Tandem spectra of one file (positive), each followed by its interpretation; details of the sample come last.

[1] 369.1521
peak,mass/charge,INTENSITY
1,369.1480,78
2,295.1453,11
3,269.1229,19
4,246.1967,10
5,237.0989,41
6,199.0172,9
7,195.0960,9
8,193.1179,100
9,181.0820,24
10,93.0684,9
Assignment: Precursor loses C6H8O6 to 193.1179. It comes off at 7.8 min.

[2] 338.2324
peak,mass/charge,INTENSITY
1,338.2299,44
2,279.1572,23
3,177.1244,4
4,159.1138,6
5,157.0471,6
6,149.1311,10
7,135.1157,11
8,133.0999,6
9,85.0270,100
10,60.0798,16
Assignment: Best ion formula, uncertain: C17H33NNaO4+. Another ion of the same compound would help confirm this. It comes off at 8.4 min.

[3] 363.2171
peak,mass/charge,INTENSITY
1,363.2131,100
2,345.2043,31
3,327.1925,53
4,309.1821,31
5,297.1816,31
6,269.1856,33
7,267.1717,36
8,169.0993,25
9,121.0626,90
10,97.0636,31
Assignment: Precursor loses H2O to 345.2043. It comes off at 8.5 min.

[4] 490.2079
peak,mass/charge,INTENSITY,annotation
1,315.1750,6,
2,314.1734,100,C19H24NO3+
3,230.0871,3,
4,229.0843,66,C14H13O3+
5,201.0896,5,C13H13O2+
6,169.0632,5,
7,164.1066,4,
8,112.0750,30,C6H10NO+
9,86.0956,5,C5H12N+
10,84.0801,3,
Assignment: Likely formula C25H31NO9 ([M+H]+, ion C25H32NO9+). Likely class: Organooxygen compounds. It comes off at 8.8 min.
Ranked candidates for C25H31NO9 [M+H]+: COc1cc(C=CC=CC=CC(=O)N2CCCCC2)ccc1OC1OC(C(=O)O)C(O)C(O)C1O (in silico), p=15%; none of these, p=85%

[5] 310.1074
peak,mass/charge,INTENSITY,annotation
1,310.1054,42,precursor
2,293.1008,3,
3,292.0949,100,C18H14NO3+ (loss of H2O)
4,250.0842,33,
5,222.0894,16,
6,133.0636,2,
7,120.0438,6,C7H6NO+
8,119.0483,46,C8H7O+
9,117.0696,3,
10,103.0532,17,C8H7+
Assignment: [M+H]+ of C18H15NO4; a weak lead is O=C(O)CCc1nc(-c2ccc(O)cc2)c(-c2ccccc2)o1 or something close to it. Likely class: Azoles. It comes off at 9.0 min.
Ranked candidates for C18H15NO4 [M+H]+: O=C(O)CCc1nc(-c2ccc(O)cc2)c(-c2ccccc2)o1, p=49%; O=C(O)CCc1nc(-c2ccccc2)c(-c2ccc(O)cc2)o1, p=11%; none of these, p=40%

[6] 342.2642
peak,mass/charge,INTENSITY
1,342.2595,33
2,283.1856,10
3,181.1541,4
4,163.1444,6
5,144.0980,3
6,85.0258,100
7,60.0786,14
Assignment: Best ion formula, uncertain: C19H36NO4+. Another ion of the same compound would help confirm this. Some main peaks are unassigned, so the spectrum may be mixed. It comes off at 9.4 min.

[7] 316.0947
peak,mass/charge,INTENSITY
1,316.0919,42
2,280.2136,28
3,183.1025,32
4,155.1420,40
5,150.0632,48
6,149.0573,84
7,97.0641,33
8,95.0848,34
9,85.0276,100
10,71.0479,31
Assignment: [M+Na]+ of C18H15NO3; best candidate, uncertain: oxaprozin, O=C(O)CCc1nc(-c2ccccc2)c(-c2ccccc2)o1. It comes off at 10.0 min.

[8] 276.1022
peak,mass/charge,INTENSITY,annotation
1,276.0992,28,precursor
2,234.0886,17,
3,206.0947,14,
4,117.0678,4,
5,103.0533,100,C8H7+
Assignment: [M+H-H2O]+ of C18H15NO3; best candidate, uncertain: oxaprozin, O=C(O)CCc1nc(-c2ccccc2)c(-c2ccccc2)o1. Another ion of the same compound would help confirm this. It comes off at 10.0 min.

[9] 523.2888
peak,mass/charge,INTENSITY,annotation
1,523.2885,28,precursor
2,461.2172,21,
3,348.2578,6,
4,347.2543,53,C20H36NaO3+
5,347.1836,6,C18H28NaO5+
6,331.1891,68,C18H28NaO4+
7,329.2426,6,C20H34NaO2+
8,303.1932,6,
9,285.1833,100,
10,267.1744,7,C19H23O+
Assignment: Likely formula C26H44O9 ([M+Na]+, ion C26H44NaO9+). This scan alone may not settle the call. It comes off at 10.1 min.

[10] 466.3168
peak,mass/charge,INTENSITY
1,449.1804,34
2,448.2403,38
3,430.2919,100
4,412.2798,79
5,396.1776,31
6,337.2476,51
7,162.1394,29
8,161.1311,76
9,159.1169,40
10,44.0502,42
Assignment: [M+H]+ of C26H43NO6; a weak lead is glycocholic acid, CC(CCC(=O)NCC(=O)O)C1CCC2C3C(O)CC4CC(O)CCC4(C)C3CC(O)C12C or something close to it. It comes off at 10.3 min.

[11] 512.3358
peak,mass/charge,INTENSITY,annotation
1,512.3348,100,precursor
2,494.3231,14,C24H49NO7P+ (loss of H2O)
3,258.1089,2,
4,184.0724,74,C5H15NO4P+
5,124.9993,2,
6,104.1067,78,C5H14NO+
7,86.0961,5,C5H12N+
8,60.0808,2,
Assignment: Tentatively the lipid LPC 16:0;O (C24H50NO8P, [M+H]+). It comes off at 10.4 min.

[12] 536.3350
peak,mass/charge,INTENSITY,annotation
1,536.3317,28,precursor
2,519.3231,5,
3,518.3235,51,C26H49NO7P+ (loss of H2O)
4,500.3112,7,C26H47NO6P+ (loss of 2 H2O)
5,185.0772,4,
6,184.0723,100,C5H15NO4P+
7,104.1065,60,C5H14NO+
8,86.0947,4,
9,60.0821,3,
Assignment: Tentatively the lipid LPC 18:2;O (C26H50NO8P, [M+H]+). It comes off at 10.5 min.

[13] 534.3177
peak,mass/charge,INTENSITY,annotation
1,534.3174,99,precursor
2,516.3072,22,C26H47NO7P+ (loss of H2O)
3,476.2389,3,
4,475.2434,10,C23H40O8P+ (loss of C3H9N)
5,184.0727,87,C5H15NO4P+
6,149.1322,2,
7,146.9807,2,
8,104.1068,100,C5H14NO+
9,86.0970,9,C5H12N+
10,44.0494,2,
Assignment: Likely the lipid PC 18:2 (C26H48NO8P, [M+H]+). It comes off at 10.5 min.

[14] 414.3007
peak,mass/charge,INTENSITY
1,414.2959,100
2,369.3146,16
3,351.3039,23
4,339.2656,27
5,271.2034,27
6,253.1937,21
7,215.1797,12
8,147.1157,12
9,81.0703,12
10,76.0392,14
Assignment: Small ions: 147.1157 C11H15+, 81.0703 C6H9+, 76.0392 C2H6NO2+. It comes off at 10.9 min.

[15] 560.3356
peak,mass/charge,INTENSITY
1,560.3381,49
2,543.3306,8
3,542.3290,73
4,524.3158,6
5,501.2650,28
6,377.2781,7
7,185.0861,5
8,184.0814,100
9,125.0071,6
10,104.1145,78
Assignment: Best ion formula, uncertain: C28H51NO8P+. It comes off at 10.9 min.

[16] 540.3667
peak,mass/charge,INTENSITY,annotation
1,540.3648,100,precursor
2,522.3564,12,C26H53NO7P+ (loss of H2O)
3,185.0772,1,
4,184.0728,49,C5H15NO4P+
5,172.1328,1,
6,104.1070,62,C5H14NO+
7,86.0959,4,C5H12N+
Assignment: Likely formula C26H54NO8P ([M+H]+, ion C26H55NO8P+). Likely class: Glycerophospholipids. It comes off at 11.1 min.

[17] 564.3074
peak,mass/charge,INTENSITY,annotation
1,564.3035,58,precursor
2,506.2342,12,
3,505.2289,75,C25H39NaO7P+ (loss of C3H9N)
4,483.3829,8,
5,337.2248,9,
6,184.0734,15,
7,104.1074,100,C5H14NO+
8,95.0862,7,C7H11+
9,86.0972,7,C5H12N+
10,43.0178,9,C2H3O+
Assignment: Tentatively the lipid LPC 20:5 (C28H48NO7P, [M+Na]+). It comes off at 11.5 min.

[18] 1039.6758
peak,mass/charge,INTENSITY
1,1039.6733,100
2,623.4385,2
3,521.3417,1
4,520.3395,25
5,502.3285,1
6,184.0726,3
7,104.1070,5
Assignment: Best ion formula, uncertain: C52H101N2O14P2+. It comes off at 11.7 min.

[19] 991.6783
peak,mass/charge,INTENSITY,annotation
1,991.6741,100,precursor
2,599.4387,2,
3,497.3421,1,
4,496.3400,25,
5,478.3281,1,
6,184.0725,3,C5H15NO4P+
7,104.1070,5,C5H14NO+
Assignment: Best ion formula, uncertain: C48H101N2O14P2+. Likely class: Glycerophospholipids. It comes off at 11.8 min.

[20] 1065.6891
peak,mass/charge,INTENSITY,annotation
1,1065.6832,100,precursor
2,944.9725,2,
3,599.4420,4,
4,571.4082,2,
5,570.3449,11,
6,569.3314,4,
7,497.5816,3,
8,496.3351,28,
9,104.1058,13,
10,86.0964,8,C5H12N+
Assignment: Composition C52H104N2NaO14P2+; not identified further. This scan alone may not settle the call. It comes off at 11.8 min.

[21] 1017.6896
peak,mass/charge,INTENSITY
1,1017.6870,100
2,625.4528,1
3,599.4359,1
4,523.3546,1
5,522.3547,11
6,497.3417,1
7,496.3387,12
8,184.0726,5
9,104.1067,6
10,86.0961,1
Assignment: Small ions: 104.1067 C5H14NO+, 86.0961 C5H12N+. Commonly read as 104.1067 (choline), though other structures fit. It comes off at 11.9 min.

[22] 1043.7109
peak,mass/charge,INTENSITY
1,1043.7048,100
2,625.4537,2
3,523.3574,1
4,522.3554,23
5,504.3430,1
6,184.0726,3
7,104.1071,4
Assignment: Composition C52H105N2O14P2+; not identified further. It comes off at 12.0 min.

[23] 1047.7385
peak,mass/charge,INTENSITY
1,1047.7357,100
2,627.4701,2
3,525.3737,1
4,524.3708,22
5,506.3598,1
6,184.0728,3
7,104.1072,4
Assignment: Composition C52H109N2O14P2+; not identified further. It comes off at 12.2 min.

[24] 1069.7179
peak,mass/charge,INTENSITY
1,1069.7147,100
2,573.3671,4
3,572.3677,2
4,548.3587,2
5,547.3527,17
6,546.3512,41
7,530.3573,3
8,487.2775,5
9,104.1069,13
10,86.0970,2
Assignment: Composition C52H108N2NaO14P2+; not identified further. It comes off at 12.3 min.

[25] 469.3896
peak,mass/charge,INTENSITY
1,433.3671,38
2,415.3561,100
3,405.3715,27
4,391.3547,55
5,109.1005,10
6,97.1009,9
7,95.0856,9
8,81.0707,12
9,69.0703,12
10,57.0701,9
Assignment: Precursor loses 2 H2O to 433.3671, 3 H2O to 415.3561, CH2O2 + H2O to 405.3715. Formula candidates: C28H53O5+, score 0.87. The first would be C28H52O5 as [M+H]+. If C28H53O5+: main product ions: 433.3671 C28H49O3+, 415.3561 C28H47O2+, 405.3715 C27H49O2+, 391.3547 C26H47O2+, 109.1005 C8H13+, 97.1009 C7H13+, 95.0856 C7H11+, 81.0707 C6H9+, 69.0703 C5H9+, 57.0701 C4H9+. It comes off at 12.4 min.

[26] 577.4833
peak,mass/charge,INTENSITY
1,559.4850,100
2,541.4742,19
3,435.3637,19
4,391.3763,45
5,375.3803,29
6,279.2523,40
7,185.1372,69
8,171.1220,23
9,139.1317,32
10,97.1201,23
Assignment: Best ion formula, uncertain: C36H65O5+. This scan alone may not settle the call. Some main peaks are unassigned, so the spectrum may be mixed. It comes off at 12.6 min.

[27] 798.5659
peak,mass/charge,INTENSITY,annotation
1,798.5620,4,precursor
2,781.5564,11,
3,780.5543,100,C44H79NO8P+ (loss of H2O)
4,184.0732,56,C5H15NO4P+
Assignment: Likely formula C44H80NO9P ([M+H]+, ion C44H81NO9P+). Likely class: Glycerophospholipids. It comes off at 12.8 min.

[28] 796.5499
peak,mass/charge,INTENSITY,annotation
1,796.5466,35,precursor
2,779.5396,12,
3,778.5381,100,C44H77NO8P+ (loss of H2O)
4,737.4709,4,C41H70O9P+ (loss of C3H9N)
5,184.0728,75,C5H15NO4P+
Assignment: Likely the lipid PC 36:5;O (C44H78NO9P, [M+H]+). It comes off at 12.8 min.

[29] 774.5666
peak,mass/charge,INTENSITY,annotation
1,774.5628,3,precursor
2,757.5566,12,
3,756.5538,100,C42H79NO8P+ (loss of H2O)
4,184.0729,66,C5H15NO4P+
Assignment: Likely formula C42H80NO9P ([M+H]+, ion C42H81NO9P+). Likely class: Glycerophospholipids. It comes off at 12.9 min.

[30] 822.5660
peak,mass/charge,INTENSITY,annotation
1,822.5618,59,precursor
2,805.5568,13,
3,804.5544,100,C46H79NO8P+ (loss of H2O)
4,763.4865,7,C43H72O9P+ (loss of C3H9N)
5,639.4929,3,
6,184.0731,67,C5H15NO4P+
7,86.0967,3,
Assignment: Likely the lipid PC 38:6;O (C46H80NO9P, [M+H]+). It comes off at 13.0 min.

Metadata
Organism or sample type: Homo sapiens
Acquired on: 6545 Q-TOF LC/MS
Study: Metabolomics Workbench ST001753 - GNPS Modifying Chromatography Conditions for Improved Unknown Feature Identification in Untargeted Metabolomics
Tags: GNPS
